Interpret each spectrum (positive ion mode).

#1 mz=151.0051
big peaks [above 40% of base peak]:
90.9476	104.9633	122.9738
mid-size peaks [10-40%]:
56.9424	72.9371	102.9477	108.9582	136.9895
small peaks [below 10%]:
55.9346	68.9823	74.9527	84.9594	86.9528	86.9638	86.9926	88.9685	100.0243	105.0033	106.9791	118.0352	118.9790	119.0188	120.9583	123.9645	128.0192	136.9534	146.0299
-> Reads as inorganic or metal-containing ion. RT 1.6 min.

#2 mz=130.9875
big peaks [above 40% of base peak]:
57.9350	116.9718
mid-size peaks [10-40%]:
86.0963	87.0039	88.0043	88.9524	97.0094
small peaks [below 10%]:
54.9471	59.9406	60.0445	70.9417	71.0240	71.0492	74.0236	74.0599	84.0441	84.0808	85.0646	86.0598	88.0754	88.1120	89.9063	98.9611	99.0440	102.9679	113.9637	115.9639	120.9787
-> Reads as nickel adduct ion (NiC3H7NO+). RT 1.6 min.

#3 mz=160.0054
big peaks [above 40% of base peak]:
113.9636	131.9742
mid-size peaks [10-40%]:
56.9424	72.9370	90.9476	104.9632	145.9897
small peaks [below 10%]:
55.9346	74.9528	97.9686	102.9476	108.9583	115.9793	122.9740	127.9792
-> Reads as inorganic or metal-containing ion. RT 1.6 min.

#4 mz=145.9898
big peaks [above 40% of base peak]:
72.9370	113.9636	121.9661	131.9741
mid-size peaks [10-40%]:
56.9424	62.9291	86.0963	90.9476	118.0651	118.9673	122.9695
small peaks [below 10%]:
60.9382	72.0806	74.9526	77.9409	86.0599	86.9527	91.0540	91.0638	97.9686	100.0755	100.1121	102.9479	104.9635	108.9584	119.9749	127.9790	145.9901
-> Reads as inorganic or metal-containing ion. RT 1.6 min.

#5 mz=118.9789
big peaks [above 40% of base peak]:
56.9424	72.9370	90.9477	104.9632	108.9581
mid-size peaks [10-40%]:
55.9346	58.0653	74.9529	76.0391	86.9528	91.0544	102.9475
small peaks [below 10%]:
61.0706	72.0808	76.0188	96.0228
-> Reads as inorganic or metal-containing ion. RT 1.6 min.

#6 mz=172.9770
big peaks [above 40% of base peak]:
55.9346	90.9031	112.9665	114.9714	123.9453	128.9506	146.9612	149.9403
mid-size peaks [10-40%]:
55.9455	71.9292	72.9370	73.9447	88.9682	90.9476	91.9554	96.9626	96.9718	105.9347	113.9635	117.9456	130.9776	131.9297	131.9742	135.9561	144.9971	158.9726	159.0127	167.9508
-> Reads as inorganic or metal-containing ion. RT 1.6 min.

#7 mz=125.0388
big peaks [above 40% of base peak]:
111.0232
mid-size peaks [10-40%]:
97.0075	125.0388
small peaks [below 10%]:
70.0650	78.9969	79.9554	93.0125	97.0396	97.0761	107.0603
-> Reads as aluminium adduct ion (AlC2H10O4+). RT 1.6 min.

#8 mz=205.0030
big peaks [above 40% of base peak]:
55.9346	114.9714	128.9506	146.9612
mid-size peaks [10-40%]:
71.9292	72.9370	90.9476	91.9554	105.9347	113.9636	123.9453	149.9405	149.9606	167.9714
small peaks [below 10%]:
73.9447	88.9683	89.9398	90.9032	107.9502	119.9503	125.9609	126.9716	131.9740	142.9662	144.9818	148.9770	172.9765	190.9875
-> Reads as inorganic or metal-containing ion. RT 1.6 min.

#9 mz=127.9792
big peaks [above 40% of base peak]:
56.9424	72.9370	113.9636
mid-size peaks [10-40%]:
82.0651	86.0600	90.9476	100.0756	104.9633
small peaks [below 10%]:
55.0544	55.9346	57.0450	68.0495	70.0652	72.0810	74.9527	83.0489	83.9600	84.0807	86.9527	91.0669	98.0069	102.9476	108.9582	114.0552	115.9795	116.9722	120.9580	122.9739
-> Reads as inorganic or metal-containing ion. RT 1.6 min.

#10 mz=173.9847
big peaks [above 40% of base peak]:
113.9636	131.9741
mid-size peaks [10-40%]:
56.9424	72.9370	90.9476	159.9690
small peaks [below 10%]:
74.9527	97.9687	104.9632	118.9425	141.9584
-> Reads as inorganic or metal-containing ion. RT 1.6 min.

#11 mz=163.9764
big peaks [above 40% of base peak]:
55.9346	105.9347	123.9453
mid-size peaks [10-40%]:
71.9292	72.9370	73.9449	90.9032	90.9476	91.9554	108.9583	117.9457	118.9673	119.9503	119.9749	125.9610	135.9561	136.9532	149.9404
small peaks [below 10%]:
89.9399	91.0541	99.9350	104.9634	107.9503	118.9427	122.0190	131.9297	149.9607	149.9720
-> Reads as inorganic or metal-containing ion. RT 1.6 min.

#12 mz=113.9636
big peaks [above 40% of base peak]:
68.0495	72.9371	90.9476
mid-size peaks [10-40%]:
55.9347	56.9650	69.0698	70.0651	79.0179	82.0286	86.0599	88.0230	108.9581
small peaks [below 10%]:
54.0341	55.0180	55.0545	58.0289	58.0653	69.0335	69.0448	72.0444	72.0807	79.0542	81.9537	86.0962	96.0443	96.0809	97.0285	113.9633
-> Reads as iron adduct ion (FeC2H4NO+). RT 1.6 min.

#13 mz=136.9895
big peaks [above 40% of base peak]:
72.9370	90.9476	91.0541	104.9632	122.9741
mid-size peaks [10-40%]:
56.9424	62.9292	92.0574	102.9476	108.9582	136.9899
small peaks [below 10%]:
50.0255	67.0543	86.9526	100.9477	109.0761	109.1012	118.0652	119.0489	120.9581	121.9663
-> Reads as inorganic or metal-containing ion. RT 1.6 min.

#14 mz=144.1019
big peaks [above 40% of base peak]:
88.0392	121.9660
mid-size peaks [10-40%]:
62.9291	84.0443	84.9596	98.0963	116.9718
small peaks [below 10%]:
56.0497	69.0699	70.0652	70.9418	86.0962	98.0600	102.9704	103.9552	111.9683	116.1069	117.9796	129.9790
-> Ion formula probably C7H14NO2+. Much of the strong signal is not assigned to this ion. RT 1.7 min.

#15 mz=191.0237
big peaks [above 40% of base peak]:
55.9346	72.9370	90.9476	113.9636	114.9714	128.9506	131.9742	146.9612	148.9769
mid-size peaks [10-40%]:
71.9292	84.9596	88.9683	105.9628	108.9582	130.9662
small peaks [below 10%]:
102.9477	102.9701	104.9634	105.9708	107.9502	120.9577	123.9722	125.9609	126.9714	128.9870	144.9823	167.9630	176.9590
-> Reads as inorganic or metal-containing ion. RT 1.6 min.

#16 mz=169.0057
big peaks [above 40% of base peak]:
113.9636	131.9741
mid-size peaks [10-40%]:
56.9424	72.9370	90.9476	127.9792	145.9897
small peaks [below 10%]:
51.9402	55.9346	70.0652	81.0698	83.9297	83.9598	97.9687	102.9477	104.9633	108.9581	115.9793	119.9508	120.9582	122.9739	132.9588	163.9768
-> Reads as iron adduct ion (FeC5H9N2O+). RT 1.6 min.

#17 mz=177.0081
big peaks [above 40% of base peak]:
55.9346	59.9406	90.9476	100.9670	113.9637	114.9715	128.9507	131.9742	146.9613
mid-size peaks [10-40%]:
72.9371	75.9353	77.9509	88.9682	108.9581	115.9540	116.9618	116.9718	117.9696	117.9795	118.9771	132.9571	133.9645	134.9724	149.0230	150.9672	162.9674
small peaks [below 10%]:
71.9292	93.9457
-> Reads as inorganic or metal-containing ion. RT 1.6 min.

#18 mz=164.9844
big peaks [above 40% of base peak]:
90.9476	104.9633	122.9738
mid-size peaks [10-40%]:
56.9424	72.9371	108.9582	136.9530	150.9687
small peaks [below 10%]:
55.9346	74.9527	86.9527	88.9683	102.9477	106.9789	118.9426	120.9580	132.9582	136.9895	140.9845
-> Reads as inorganic or metal-containing ion. RT 1.6 min.

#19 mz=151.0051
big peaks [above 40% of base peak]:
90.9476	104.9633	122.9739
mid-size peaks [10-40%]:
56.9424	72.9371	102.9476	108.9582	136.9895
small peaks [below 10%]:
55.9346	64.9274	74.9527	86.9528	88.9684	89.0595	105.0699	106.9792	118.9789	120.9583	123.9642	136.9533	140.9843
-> Reads as inorganic or metal-containing ion. RT 1.6 min.

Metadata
MS platform: Q Exactive
Study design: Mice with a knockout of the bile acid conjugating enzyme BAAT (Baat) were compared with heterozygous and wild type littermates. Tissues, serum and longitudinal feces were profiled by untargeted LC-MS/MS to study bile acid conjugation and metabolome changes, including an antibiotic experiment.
Run type: blank
Project: BAAT knockout mouse metabolome
